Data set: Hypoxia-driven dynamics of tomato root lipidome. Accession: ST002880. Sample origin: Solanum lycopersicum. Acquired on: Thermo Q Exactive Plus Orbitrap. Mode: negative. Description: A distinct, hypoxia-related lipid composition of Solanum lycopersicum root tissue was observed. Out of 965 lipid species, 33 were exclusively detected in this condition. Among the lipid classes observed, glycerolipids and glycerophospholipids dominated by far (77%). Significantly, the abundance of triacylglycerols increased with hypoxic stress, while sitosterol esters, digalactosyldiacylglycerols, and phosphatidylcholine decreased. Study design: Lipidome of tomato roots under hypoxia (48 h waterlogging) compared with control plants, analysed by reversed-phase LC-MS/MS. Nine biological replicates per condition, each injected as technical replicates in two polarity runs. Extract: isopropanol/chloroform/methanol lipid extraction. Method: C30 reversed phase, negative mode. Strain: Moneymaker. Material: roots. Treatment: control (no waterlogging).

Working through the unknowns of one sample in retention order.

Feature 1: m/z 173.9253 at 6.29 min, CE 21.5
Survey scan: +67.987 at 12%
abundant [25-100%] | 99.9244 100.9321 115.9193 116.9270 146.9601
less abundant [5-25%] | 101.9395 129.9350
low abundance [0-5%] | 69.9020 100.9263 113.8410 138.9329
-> Likely inorganic or metal-containing ion. Confidence 0.80.

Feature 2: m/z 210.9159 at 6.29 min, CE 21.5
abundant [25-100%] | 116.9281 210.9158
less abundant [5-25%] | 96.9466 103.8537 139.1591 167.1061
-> Likely inorganic or metal-containing ion. Confidence 0.65.

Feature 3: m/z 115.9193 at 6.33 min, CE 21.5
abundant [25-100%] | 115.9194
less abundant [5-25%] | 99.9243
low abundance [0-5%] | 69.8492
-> Likely inorganic or metal-containing ion. This scan alone may not settle the call. Confidence 0.78.

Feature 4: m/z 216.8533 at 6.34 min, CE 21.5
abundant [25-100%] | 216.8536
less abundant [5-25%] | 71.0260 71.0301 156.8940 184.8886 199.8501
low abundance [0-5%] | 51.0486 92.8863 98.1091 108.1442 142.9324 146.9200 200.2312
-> Likely inorganic or metal-containing ion. Confidence 0.80.

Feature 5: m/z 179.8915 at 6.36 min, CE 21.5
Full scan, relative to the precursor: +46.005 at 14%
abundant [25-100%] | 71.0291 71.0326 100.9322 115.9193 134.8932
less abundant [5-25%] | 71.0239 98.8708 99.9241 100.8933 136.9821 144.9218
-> Likely inorganic or metal-containing ion. Confidence 0.80.

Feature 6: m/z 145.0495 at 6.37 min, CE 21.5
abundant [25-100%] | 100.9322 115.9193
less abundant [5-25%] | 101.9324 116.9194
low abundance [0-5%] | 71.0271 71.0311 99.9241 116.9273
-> Likely inorganic or metal-containing ion. Confidence 0.80. The spectrum may be mixed.

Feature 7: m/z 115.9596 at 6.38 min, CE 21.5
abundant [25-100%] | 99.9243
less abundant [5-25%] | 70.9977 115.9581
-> Likely inorganic or metal-containing ion. This scan alone may not settle the call. Confidence 0.78. The spectrum may be mixed.

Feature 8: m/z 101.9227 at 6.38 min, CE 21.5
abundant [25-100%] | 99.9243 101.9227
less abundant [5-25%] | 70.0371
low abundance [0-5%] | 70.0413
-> Likely inorganic or metal-containing ion. This scan alone may not settle the call. Confidence 0.78. The spectrum may be mixed.

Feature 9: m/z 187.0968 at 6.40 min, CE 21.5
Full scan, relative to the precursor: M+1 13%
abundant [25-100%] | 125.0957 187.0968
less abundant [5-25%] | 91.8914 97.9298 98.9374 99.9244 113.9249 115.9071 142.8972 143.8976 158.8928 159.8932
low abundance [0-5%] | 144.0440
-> Likely inorganic or metal-containing ion. This scan alone may not settle the call. Confidence 0.78.

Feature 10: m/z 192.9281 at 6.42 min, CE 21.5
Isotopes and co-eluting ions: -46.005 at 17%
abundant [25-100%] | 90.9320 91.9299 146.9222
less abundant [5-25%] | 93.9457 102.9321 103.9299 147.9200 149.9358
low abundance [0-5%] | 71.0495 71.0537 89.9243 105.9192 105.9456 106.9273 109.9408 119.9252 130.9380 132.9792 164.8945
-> Likely inorganic or metal-containing ion. Confidence 0.80.

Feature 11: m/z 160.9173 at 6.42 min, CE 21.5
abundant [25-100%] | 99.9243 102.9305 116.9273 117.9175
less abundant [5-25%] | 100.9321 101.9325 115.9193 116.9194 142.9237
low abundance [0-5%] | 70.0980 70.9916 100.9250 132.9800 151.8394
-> Likely inorganic or metal-containing ion. Confidence 0.80. The spectrum may be mixed.

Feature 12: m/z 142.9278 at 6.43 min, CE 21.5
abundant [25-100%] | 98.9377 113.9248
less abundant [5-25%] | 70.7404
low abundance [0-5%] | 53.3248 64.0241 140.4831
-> Likely inorganic or metal-containing ion. This scan alone may not settle the call. Confidence 0.78.

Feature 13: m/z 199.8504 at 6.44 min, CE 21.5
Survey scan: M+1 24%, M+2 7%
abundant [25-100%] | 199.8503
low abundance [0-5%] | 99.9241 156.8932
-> Likely inorganic or metal-containing ion. This scan alone may not settle the call. Confidence 0.78.

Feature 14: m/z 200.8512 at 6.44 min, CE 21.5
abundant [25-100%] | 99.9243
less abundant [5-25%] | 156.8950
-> Likely inorganic or metal-containing ion. This scan alone may not settle the call. Confidence 0.78. The spectrum may be mixed.

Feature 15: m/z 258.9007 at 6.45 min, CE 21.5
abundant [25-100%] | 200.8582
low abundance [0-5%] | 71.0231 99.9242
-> Likely inorganic or metal-containing ion. This scan alone may not settle the call. Confidence 0.78.

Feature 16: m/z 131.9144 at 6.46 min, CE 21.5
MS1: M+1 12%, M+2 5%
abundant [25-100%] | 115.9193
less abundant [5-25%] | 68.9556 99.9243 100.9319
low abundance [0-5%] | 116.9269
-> Likely inorganic or metal-containing ion. This scan alone may not settle the call. Confidence 0.78.
